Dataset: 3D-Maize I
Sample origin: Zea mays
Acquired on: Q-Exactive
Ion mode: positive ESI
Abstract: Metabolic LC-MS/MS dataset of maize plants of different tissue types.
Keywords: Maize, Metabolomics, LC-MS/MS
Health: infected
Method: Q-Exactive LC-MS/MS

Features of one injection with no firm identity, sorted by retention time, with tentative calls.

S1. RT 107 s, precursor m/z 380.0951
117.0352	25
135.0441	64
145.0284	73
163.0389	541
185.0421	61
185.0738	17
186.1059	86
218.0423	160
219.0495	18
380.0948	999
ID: [M+Na]+ of C15H19NO9; a weak lead is HMBOA + O-Hex, COc1ccc2c(c1)OC(OC1OC(CO)C(O)C(O)C1O)C(=O)N2 or something close to it. This scan alone may not settle the call. (p = 0.66).
Assigned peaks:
135.0441: C8H7O2+
145.0284: C9H5O2+
163.0389: C9H7O3+
185.0421: C6H10NaO5+
218.0423: C9H9NNaO4+
380.0948: C15H19NNaO9+ (precursor)
Ranked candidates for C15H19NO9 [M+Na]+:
HMBOA + O-Hex, COc1ccc2c(c1)OC(OC1OC(CO)C(O)C(O)C1O)C(=O)N2: 66%
cyclo-dopa 5-O-glucoside, O=C(O)C1Cc2cc(OC3OC(CO)C(O)C(O)C3O)c(O)cc2N1: 7%
O=C1Nc2ccc(CO)cc2OC1OC1OC(CO)C(O)C(O)C1O: 3%
something else: 24%

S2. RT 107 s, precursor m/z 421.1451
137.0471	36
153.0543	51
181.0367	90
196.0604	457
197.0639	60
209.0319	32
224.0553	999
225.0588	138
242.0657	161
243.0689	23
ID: [M+NH4]+ of C16H21NO11; probably COc1ccc2c(c1OC)OC(OC1OC(CO)C(O)C(O)C1O)C(=O)N2O or a near isomer. Likely class: Organooxygen compounds. (p = 0.72).
Assigned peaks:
153.0543: C8H9O3+
196.0604: C9H10NO4+
224.0553: C10H10NO5+
242.0657: C10H12NO6+
Ranked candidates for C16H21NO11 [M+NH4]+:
COc1ccc2c(c1OC)OC(OC1OC(CO)C(O)C(O)C1O)C(=O)N2O: 72%
something else: 28%

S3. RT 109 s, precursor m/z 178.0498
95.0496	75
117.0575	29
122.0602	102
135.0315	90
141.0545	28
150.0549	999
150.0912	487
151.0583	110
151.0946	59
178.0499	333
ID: Likely formula C9H7NO3 ([M+H]+, ion C9H8NO3+). (p = 0.79).
Assigned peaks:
95.0496: C6H7O+
122.0602: C7H8NO+
150.0549: C8H8NO2+
178.0499: C9H8NO3+ (precursor)
Ranked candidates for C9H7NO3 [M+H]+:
5-Methoxyisatin, COc1ccc2c(c1)C(=O)C(=O)N2: 18%
something else: 82%

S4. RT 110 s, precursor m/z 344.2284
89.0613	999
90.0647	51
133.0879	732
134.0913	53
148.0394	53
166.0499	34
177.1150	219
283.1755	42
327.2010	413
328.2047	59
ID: Composition C14H34NO8+; not identified further. Another ion of the same compound would help confirm this. (p = 0.96).
Assigned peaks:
177.1150: C11H15NO+•
283.1755: C12H27O7+
327.2010: C14H31O8+

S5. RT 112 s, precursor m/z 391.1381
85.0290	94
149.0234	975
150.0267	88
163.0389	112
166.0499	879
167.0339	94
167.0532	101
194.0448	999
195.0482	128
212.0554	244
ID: Best ion formula, uncertain: C20H23O8+. The call may need more than this one scan. Much of the strong signal is not assigned to this ion.

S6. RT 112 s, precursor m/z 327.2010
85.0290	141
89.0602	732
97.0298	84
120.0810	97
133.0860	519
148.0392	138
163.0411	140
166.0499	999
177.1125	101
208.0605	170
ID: Composition C14H31O8+; not identified further. (p = 0.97).
Assigned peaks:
85.0290: C4H5O2+
89.0602: C4H9O2+
133.0860: C6H13O3+
177.1125: C8H17O4+

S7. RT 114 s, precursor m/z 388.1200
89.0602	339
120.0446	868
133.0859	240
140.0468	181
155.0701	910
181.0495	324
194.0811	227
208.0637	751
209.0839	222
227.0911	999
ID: By mass alone: 89.0602 C4H9O2+. Often a marker: 89.0602 (polyethylene glycol unit); isomers are possible.

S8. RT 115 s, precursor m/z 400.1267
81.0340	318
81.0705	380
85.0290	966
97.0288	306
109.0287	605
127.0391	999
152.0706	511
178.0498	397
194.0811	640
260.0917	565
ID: By mass alone: 127.0391 C6H7O3+, 109.0287 C6H5O2+, 97.0288 C5H5O2+, 85.0290 C4H5O2+, 81.0705 C6H9+, 81.0340 C5H5O+. Candidate ion formulas, none certain: C21H19N3NaO4+ (score 0.10, explains 93%).

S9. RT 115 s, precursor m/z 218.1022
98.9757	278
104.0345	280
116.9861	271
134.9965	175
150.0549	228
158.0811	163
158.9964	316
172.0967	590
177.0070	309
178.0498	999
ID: Likely formula C9H15NO5 ([M+H]+, ion C9H16NO5+). Much of the strong signal is not assigned to this ion.

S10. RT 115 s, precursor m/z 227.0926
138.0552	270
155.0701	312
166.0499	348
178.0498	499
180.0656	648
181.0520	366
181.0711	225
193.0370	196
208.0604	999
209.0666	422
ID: Likely formula C11H14O5 ([M+H]+, ion C11H15O5+). Much of the strong signal is not assigned to this ion.

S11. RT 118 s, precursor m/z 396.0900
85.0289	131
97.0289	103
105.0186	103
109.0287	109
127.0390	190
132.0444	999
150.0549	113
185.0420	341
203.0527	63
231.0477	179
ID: [M+Na]+ of C15H19NO10; probably DIMBOA + O-Hex, COc1ccc2c(c1)OC(OC1OC(CO)C(O)C(O)C1O)C(=O)N2O or a near isomer. This scan alone may not settle the call. (p = 0.80).
Assigned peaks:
85.0289: C4H5O2+
97.0289: C5H5O2+
105.0186: C3H5O4+
109.0287: C6H5O2+
127.0390: C6H7O3+
132.0444: C8H6NO+
150.0549: C8H8NO2+
185.0420: C6H10NaO5+
203.0527: C6H12NaO6+
231.0477: C7H12NaO7+
Ranked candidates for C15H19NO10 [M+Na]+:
DIMBOA + O-Hex, COc1ccc2c(c1)OC(OC1OC(CO)C(O)C(O)C1O)C(=O)N2O: 80%
something else: 20%

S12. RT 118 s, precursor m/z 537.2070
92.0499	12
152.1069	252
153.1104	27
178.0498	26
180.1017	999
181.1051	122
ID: Best ion formula, uncertain: C25H33N2O11+. This scan alone may not settle the call. (p = 0.69).
Assigned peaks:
152.1069: C9H14NO+
180.1017: C10H14NO2+

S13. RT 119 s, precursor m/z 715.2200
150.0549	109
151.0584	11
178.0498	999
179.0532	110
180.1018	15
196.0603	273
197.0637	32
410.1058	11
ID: Best ion formula, uncertain: C30H39N2O18+. (p = 0.84).
Assigned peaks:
150.0549: C8H8NO2+
178.0498: C9H8NO3+
196.0603: C9H10NO4+
Ranked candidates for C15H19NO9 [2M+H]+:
HMBOA + O-Hex, COc1ccc2c(c1)OC(OC1OC(CO)C(O)C(O)C1O)C(=O)N2: 30%
COc1ccc2c(c1)OC(C1OC(CO)C(O)C(O)C1O)C(=O)N2O: 3%
CON1C(=O)C(OC2OC(CO)C(O)C(O)C2O)Oc2ccccc21: 3%
something else: 64%

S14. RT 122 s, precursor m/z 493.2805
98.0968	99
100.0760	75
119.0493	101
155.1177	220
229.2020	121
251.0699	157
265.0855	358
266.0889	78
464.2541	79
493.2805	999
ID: [M+H]+ of C28H36N4O4; a weak lead is O=C1C2c3cc(ccc3OC2c2ccc(O)cc2)C2CC(O)=NCCCN1CCCCNCCCN2 or something close to it. (p = 0.52).
Assigned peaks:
98.0968: C6H12N+
100.0760: C5H10NO+
119.0493: C8H7O+
155.1177: C8H15N2O+
229.2020: C11H25N4O+
464.2541: C27H34N3O4+
493.2805: C28H37N4O4+ (precursor)
Ranked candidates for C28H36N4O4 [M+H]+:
O=C1C2c3cc(ccc3OC2c2ccc(O)cc2)C2CC(O)=NCCCN1CCCCNCCCN2: 35%
O=C1CC2NCCCNCCCCN(CCCN1)C(=O)C=Cc1ccc(O)c(c1)Oc1ccc2cc1: 12%
O=C1CC2NCCCNCCCCN(CCCN1)C(=O)C1c3c(cccc32)OC1c1ccc(O)cc1: 11%
O=C1CC2NCCCCNCCCN(CCCN1)C(=O)C1c3cc2ccc3OC1c1ccc(O)cc1: 6%
something else: 36%

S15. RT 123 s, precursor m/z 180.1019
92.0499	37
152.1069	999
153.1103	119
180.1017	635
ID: Tentatively fusaric acid, CCCCc1ccc(C(=O)O)nc1 (C10H13NO2, [M+H]+). Likely class: Pyridines and derivatives. (p = 0.57).
Assigned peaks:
152.1069: C9H14NO+
180.1017: C10H14NO2+ (precursor)
Ranked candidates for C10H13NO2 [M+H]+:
fusaric acid, CCCCc1ccc(C(=O)O)nc1: 57%
something else: 43%

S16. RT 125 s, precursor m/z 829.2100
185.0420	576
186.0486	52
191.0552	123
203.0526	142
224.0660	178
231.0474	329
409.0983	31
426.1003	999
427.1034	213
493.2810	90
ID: Best ion formula, uncertain: C32H42N2NaO22+. Likely class: Organooxygen compounds. (p = 0.54).
Assigned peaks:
185.0420: C6H10NaO5+
191.0552: C7H11O6+
203.0526: C6H12NaO6+
426.1003: C16H21NNaO11+

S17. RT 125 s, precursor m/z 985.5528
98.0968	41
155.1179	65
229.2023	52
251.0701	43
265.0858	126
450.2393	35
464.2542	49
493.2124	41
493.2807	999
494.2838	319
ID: Best ion formula, uncertain: C56H73N8O8+. (p = 0.62).
Assigned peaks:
98.0968: C6H12N+
155.1179: C8H15N2O+
229.2023: C11H25N4O+
251.0701: C16H11O3+

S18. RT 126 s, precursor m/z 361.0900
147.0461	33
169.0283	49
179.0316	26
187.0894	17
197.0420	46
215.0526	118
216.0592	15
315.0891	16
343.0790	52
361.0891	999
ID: [M+Na]+ of C16H18O8; probably O=C(C=Cc1ccc(O)cc1)OC1CC(O)(C(=O)O)CC(O)C1O or a near isomer. (p = 0.87).
Assigned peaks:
179.0316: C7H8NaO4+
197.0420: C7H10NaO5+
215.0526: C7H12NaO6+
343.0790: C16H16NaO7+
361.0891: C16H18NaO8+ (precursor)
Ranked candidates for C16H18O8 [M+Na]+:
O=C(C=Cc1ccc(O)cc1)OC1CC(O)(C(=O)O)CC(O)C1O: 50%
4-P-Coumaroylquinic acid, O=C(C=Cc1ccc(O)cc1)OC1C(O)CC(O)(C(=O)O)CC1O: 11%
something else: 39%

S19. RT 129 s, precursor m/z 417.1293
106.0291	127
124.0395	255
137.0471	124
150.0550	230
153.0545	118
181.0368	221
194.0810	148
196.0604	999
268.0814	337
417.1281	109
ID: Candidate ion formulas, none certain: C20H21N2O8+ (score 0.86, explains 90%). Top candidate: [M+H]+ of C20H20N2O8. Under C20H21N2O8+: assigned ions: 268.0814 C12H14NO6+, 196.0604 C9H10NO4+, 194.0810 C10H12NO3+, 153.0545 C8H9O3+, 150.0550 C8H8NO2+, 124.0395 C6H6NO2+, 106.0291 C6H4NO+.

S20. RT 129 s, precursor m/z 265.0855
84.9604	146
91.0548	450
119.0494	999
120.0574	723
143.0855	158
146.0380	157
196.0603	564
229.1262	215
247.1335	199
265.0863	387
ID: By mass alone: 143.0855 C11H11+, 91.0548 C7H7+. Often a marker: 91.0548 (benzyl or tropylium); isomers are possible. Candidate ion formulas, none certain: C9H17N2O5S+ (score 0.13, explains 52%).

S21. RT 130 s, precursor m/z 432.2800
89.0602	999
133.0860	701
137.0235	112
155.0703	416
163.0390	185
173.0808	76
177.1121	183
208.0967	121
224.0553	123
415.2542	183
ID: Tentatively Nonaethylene glycol, OCCOCCOCCOCCOCCOCCOCCOCCOCCO (C18H38O10, [M+NH4]+). (p = 0.57).
Assigned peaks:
89.0602: C4H9O2+
133.0860: C6H13O3+
137.0235: C7H5O3+
155.0703: C8H11O3+
163.0390: C9H7O3+
173.0808: C8H13O4+
177.1121: C8H17O4+
208.0967: C11H14NO3+
415.2542: C18H39O10+
Ranked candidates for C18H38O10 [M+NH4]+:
Nonaethylene glycol, OCCOCCOCCOCCOCCOCCOCCOCCOCCO: 57%
something else: 43%

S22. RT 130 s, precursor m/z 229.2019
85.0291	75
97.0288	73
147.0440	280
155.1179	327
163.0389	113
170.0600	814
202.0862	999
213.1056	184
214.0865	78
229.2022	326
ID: Composition C11H25N4O+; not identified further. This scan alone may not settle the call. Much of the strong signal is not assigned to this ion.

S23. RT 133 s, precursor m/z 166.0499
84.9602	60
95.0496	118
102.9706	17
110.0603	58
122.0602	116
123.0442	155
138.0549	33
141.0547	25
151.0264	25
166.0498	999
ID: [M+H]+ of C8H7NO3; a weak lead is Coixol, COc1ccc2nc(O)oc2c1 or something close to it. Likely class: Benzoxazoles. (p = 0.68).
Assigned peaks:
95.0496: C6H7O+
110.0603: C6H8NO+
122.0602: C7H8NO+
123.0442: C7H7O2+
138.0549: C7H8NO2+
151.0264: C7H5NO3+•
166.0498: C8H8NO3+ (precursor)
Ranked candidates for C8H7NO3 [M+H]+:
Coixol, COc1ccc2nc(O)oc2c1: 40%
5-methoxy-3H-1,3-benzoxazol-2-one, COc1ccc2oc(=O)[nH]c2c1: 5%
something else: 55%

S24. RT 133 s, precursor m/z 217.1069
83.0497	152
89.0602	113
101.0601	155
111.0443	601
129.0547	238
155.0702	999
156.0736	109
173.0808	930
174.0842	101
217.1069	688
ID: [M+H]+ of C10H16O5; a weak lead is Lactone G (AA-DEG), O=C1CCCCC(=O)OCCOCCO1 or something close to it. (p = 0.63).
Assigned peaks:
83.0497: C5H7O+
89.0602: C4H9O2+
101.0601: C5H9O2+
111.0443: C6H7O2+
129.0547: C6H9O3+
155.0702: C8H11O3+
173.0808: C8H13O4+
217.1069: C10H17O5+ (precursor)
Ranked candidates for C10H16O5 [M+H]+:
Lactone G (AA-DEG), O=C1CCCCC(=O)OCCOCCO1: 31%
something else: 69%

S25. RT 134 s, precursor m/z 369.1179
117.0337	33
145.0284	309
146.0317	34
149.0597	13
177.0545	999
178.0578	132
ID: Tentatively 3-O-Feruloylquinic acid, COc1cc(C=CC(=O)OC2CC(O)(C(=O)O)CC(O)C2O)ccc1O (C17H20O9, [M+H]+). (p = 0.68).
Assigned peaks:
145.0284: C9H5O2+
177.0545: C10H9O3+
Ranked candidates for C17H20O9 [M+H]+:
3-O-Feruloylquinic acid, COc1cc(C=CC(=O)OC2CC(O)(C(=O)O)CC(O)C2O)ccc1O: 68%
COc1ccc(C=CC(=O)OC2CC(O)(C(=O)O)CC(O)C2O)cc1O: 8%
4-Feruloylquinic acid, COc1cc(C=CC(=O)OC2C(O)CC(O)(C(=O)O)CC2O)ccc1O: 4%
something else: 20%

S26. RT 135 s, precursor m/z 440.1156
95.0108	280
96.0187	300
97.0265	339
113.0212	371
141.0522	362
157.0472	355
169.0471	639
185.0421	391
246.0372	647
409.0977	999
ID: Likely formula C17H23NO11 ([M+Na]+, ion C17H23NNaO11+). (p = 0.78).
Assigned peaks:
95.0108: C3H4NaO2+
97.0265: C3H6NaO2+
113.0212: C3H6NaO3+
141.0522: C5H10NaO3+
157.0472: C5H10NaO4+
169.0471: C6H10NaO4+
185.0421: C6H10NaO5+
246.0372: C10H9NNaO5+
409.0977: C16H20NNaO10+•
Ranked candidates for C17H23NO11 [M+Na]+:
HDM2BOA-glucoside, COc1ccc2c(c1OC)OC(OC1OC(CO)C(O)C(O)C1O)C(=O)N2OC: 44%
something else: 56%

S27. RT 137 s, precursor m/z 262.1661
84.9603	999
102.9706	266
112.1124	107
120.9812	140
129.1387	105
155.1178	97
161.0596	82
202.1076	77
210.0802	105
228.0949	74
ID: By mass alone: 129.1387 C7H17N2+, 112.1124 C7H14N+.

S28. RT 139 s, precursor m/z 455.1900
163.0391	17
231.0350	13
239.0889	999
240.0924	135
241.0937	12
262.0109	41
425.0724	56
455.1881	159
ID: Likely metal adduct ion. (p = 0.53)

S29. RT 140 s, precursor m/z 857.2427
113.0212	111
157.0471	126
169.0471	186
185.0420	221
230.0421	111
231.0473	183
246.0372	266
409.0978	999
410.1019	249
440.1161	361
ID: Best ion formula, uncertain: C34H46N2NaO22+. (p = 0.54).
Assigned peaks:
113.0212: C3H6NaO3+
157.0471: C5H10NaO4+
169.0471: C6H10NaO4+
185.0420: C6H10NaO5+
230.0421: C10H9NNaO4+
246.0372: C10H9NNaO5+
440.1161: C17H23NNaO11+
Ranked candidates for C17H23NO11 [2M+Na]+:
HDM2BOA-glucoside, COc1ccc2c(c1OC)OC(OC1OC(CO)C(O)C(O)C1O)C(=O)N2OC: 30%
something else: 70%

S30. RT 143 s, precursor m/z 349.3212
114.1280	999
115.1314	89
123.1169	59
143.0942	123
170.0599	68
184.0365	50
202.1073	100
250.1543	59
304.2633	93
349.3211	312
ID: Best ion formula, uncertain: C22H41N2O+. (p = 0.84).
Assigned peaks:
114.1280: C7H16N+
123.1169: C9H15+
304.2633: C20H34NO+
349.3211: C22H41N2O+ (precursor)
Ranked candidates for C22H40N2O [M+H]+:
CC1CCC2C13CCC1(C)OC2(C)C(NCCCCCN(C)C)C1C3: 15%
CCCC1=C2NC(CCC)(CCC)CC2NC(CCC)(CCC)C1=O: 3%
something else: 82%

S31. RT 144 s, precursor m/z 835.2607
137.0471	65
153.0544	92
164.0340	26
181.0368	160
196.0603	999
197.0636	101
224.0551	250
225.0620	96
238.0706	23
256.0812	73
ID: Likely formula C17H23NO11 ([2M+H]+, ion C34H47N2O22+). Another ion of the same compound would help confirm this. (p = 0.80).
Assigned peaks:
153.0544: C8H9O3+
181.0368: C8H7NO4+•
196.0603: C9H10NO4+
224.0551: C10H10NO5+
225.0620: C7H13O8+
256.0812: C11H14NO6+

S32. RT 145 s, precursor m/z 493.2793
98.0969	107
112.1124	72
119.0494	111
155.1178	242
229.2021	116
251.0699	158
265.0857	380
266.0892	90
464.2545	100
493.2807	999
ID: [M+H]+ of C28H36N4O4; a weak lead is O=C1CC2NCCCNCCCCN(CCCN1)C(=O)C1c3c(cccc32)OC1c1ccc(O)cc1 or something close to it. (p = 0.51).
Assigned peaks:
98.0969: C6H12N+
112.1124: C7H14N+
119.0494: C8H7O+
155.1178: C8H15N2O+
229.2021: C11H25N4O+
251.0699: C16H11O3+
265.0857: C17H13O3+
464.2545: C27H34N3O4+
493.2807: C28H37N4O4+ (precursor)
Ranked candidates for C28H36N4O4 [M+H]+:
O=C1C2c3cc(ccc3OC2c2ccc(O)cc2)C2CC(O)=NCCCN1CCCCNCCCN2: 27%
O=C1CC2NCCCNCCCCN(CCCN1)C(=O)C=Cc1ccc(O)c(c1)Oc1ccc2cc1: 15%
O=C1CC2NCCCNCCCCN(CCCN1)C(=O)C1c3c(cccc32)OC1c1ccc(O)cc1: 14%
something else: 44%

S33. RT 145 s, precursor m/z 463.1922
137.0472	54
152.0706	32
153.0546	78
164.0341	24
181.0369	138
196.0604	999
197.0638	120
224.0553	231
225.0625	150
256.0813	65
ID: Likely formula C19H27NO11 ([M+NH4]+, ion C19H31N2O11+). (p = 0.75).
Assigned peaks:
153.0546: C8H9O3+
181.0369: C8H7NO4+•
196.0604: C9H10NO4+
224.0553: C10H10NO5+
256.0813: C11H14NO6+

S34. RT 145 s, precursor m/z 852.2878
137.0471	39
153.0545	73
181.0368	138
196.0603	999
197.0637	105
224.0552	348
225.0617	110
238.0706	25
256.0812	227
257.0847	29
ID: Likely formula C17H23NO11 ([2M+NH4]+, ion C34H50N3O22+). Another ion of the same compound would help confirm this. (p = 0.72).
Assigned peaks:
153.0545: C8H9O3+
181.0368: C8H7NO4+•
196.0603: C9H10NO4+
224.0552: C10H10NO5+
225.0617: C7H13O8+
256.0812: C11H14NO6+
